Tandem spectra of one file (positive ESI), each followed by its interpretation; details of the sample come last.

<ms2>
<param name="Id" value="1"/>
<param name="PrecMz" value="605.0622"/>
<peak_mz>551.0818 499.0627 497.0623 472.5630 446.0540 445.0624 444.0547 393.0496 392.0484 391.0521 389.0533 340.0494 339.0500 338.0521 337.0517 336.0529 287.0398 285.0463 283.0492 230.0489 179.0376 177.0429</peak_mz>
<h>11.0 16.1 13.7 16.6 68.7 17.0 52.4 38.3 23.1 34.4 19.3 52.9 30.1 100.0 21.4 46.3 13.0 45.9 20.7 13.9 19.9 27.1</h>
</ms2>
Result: Reads as inorganic or metal-containing ion. This scan alone may not settle the call. tR 21 s.

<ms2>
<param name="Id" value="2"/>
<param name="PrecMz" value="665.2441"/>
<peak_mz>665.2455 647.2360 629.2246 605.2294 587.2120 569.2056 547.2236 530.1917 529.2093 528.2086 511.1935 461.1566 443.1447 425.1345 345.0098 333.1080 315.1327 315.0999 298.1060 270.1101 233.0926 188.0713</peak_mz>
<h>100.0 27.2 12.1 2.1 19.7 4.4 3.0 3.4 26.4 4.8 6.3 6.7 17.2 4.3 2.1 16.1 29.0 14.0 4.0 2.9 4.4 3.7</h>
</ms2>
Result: Tentative composition C30H42NaO15+. This scan alone may not settle the call. tR 22 s.
Annotated peaks: 298.1060: C14H18O7+•; 345.0098: C12H9O12+; 511.1935: C26H32NaO9+; 528.2086: C21H36O15+•; 569.2056: C30H33O11+ (loss of H9NaO4); 647.2360: C30H40NaO14+ (loss of H2O); 665.2455: precursor

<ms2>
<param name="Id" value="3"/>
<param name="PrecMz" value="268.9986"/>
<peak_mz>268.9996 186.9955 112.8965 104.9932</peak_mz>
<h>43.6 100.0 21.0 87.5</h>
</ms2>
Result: Reads as salt cluster ion (C6H9O6Na4+). tR 23 s.

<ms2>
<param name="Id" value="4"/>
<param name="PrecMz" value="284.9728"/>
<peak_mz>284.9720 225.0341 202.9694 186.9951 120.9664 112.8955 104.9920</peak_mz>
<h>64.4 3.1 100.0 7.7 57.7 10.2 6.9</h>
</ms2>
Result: Reads as inorganic or metal-containing ion. tR 23 s.

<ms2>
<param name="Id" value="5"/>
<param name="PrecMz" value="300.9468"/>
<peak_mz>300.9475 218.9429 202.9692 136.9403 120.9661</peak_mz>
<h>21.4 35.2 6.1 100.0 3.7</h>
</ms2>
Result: Reads as inorganic or metal-containing ion. tR 24 s.

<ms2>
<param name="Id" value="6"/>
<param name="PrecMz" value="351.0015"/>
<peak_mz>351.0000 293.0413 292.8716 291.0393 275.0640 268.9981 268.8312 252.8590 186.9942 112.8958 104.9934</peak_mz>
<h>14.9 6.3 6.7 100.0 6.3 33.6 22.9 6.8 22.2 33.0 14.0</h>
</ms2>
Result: Reads as inorganic or metal-containing ion. This scan alone may not settle the call. tR 24 s.

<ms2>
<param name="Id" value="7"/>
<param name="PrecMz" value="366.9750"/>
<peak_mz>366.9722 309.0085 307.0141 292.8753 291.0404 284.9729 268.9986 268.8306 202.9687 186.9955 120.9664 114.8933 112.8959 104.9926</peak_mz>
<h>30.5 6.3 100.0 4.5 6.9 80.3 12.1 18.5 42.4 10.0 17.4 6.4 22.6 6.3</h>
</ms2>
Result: Reads as inorganic or metal-containing ion. tR 24 s.

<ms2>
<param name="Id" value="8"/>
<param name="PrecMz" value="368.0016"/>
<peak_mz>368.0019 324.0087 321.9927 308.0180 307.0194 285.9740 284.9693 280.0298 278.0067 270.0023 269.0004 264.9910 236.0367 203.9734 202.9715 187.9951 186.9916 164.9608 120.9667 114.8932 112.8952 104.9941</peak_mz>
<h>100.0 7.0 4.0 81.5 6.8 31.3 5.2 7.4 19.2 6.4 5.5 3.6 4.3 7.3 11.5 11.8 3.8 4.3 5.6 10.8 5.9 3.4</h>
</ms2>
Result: Reads as inorganic or metal-containing ion. This scan alone may not settle the call. tR 24 s.

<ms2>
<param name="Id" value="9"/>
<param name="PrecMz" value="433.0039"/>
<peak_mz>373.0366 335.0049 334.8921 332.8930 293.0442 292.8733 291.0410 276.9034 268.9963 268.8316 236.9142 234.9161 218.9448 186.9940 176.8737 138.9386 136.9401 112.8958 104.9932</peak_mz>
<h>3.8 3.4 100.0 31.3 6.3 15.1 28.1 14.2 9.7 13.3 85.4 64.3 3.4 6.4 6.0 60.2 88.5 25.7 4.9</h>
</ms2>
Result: Reads as inorganic or metal-containing ion. tR 24 s.

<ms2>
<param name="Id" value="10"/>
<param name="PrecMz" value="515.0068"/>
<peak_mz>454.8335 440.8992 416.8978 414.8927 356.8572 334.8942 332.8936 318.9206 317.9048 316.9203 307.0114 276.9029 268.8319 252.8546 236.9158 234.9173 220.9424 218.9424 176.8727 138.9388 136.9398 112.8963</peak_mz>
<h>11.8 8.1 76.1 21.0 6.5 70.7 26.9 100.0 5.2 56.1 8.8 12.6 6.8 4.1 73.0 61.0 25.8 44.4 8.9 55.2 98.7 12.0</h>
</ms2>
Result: Reads as inorganic or metal-containing ion. tR 24 s.

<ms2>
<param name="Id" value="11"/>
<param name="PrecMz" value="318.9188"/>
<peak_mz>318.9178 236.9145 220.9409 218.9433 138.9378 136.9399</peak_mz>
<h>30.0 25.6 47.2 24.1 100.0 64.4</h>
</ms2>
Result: Reads as inorganic or metal-containing ion. tR 26 s.

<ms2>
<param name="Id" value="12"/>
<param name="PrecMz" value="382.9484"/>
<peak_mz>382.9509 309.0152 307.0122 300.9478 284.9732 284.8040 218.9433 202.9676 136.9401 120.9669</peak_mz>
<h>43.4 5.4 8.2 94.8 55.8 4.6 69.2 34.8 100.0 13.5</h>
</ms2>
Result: Reads as inorganic or metal-containing ion. tR 26 s.

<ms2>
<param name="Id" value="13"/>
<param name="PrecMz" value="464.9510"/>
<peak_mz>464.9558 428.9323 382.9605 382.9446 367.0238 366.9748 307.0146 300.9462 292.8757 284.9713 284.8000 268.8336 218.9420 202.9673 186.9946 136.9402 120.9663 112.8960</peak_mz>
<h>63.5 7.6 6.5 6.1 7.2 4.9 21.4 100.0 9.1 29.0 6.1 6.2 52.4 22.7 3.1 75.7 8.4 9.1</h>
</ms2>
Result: Reads as inorganic or metal-containing ion. tR 26 s.

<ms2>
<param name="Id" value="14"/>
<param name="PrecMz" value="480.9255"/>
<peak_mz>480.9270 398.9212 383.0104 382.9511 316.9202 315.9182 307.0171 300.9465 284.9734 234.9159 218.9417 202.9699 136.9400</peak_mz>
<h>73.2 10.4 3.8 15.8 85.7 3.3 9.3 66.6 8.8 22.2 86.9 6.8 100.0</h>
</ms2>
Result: Reads as inorganic or metal-containing ion. tR 27 s.

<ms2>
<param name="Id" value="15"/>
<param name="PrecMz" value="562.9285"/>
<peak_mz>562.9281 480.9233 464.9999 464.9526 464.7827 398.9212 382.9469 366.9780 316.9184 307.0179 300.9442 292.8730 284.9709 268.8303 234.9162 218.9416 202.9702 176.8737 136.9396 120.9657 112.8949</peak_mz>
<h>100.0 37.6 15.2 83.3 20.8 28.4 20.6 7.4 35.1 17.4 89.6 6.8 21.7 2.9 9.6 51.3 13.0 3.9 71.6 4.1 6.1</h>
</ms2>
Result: Reads as inorganic or metal-containing ion. tR 27 s.

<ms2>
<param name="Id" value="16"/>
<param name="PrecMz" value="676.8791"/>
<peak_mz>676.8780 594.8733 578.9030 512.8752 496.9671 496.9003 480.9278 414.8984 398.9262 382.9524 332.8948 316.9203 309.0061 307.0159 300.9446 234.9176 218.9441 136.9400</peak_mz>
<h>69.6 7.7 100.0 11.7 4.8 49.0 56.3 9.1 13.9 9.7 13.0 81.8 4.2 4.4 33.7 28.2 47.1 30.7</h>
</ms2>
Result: Reads as inorganic or metal-containing ion. tR 28 s.

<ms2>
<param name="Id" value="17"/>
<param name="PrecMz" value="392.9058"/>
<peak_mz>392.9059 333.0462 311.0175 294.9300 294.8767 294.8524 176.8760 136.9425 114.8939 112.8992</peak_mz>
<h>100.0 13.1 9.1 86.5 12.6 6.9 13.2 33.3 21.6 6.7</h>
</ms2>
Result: Reads as inorganic or metal-containing ion. tR 28 s.

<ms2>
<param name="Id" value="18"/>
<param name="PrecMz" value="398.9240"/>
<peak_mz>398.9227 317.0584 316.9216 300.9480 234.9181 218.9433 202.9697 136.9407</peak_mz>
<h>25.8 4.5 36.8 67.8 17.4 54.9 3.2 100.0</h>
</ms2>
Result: Reads as inorganic or metal-containing ion. tR 29 s.

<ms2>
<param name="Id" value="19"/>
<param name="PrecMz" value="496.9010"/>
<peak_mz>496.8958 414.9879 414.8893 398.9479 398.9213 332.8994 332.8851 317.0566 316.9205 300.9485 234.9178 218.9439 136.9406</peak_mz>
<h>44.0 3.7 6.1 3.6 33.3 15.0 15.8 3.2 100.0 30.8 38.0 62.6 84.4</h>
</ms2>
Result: Reads as inorganic or metal-containing ion. tR 29 s.

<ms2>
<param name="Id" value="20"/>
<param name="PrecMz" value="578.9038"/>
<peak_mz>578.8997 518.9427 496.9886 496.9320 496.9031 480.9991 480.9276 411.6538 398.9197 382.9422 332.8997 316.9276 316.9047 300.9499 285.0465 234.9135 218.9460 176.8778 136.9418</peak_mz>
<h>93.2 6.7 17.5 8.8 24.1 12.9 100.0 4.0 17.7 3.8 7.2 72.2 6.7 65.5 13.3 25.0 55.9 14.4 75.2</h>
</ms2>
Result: Reads as inorganic or metal-containing ion. tR 29 s.

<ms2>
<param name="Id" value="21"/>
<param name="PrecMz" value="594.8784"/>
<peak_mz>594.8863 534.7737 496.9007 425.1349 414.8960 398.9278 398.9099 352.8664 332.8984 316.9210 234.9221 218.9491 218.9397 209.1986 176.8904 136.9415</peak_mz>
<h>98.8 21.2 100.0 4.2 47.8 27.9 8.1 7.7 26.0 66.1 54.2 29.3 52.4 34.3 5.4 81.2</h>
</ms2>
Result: Reads as inorganic or metal-containing ion. tR 29 s.

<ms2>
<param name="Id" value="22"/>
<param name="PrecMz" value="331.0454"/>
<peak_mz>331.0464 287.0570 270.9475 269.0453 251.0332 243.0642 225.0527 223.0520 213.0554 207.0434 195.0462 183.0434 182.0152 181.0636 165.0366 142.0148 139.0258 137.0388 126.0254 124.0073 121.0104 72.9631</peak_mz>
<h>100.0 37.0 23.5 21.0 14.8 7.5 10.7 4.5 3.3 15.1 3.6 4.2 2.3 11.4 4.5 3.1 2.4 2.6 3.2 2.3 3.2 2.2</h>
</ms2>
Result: Tentative composition C16H11O8+. This scan alone may not settle the call. tR 31 s.
Annotated peaks: 183.0434: C12H7O2+; 213.0554: C13H9O3+; 269.0453: C15H9O5+ (loss of CH2O3); 287.0570: C15H11O6+ (loss of CO2); 331.0464: precursor
Structure candidates for C16H10O8 [M+H]+, most likely first: 11% 2-(2,6-dicarboxyphenyl)benzene-1,3-dicarboxylic acid, O=C(O)c1cccc(C(=O)O)c1-c1c(C(=O)O)cccc1C(=O)O; 89% none of these

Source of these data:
Organism or sample type: Homo sapiens
Run details: method: positive mode QTOF; clinical group: bipolar disorder (type I); material: fasted plasma
Title: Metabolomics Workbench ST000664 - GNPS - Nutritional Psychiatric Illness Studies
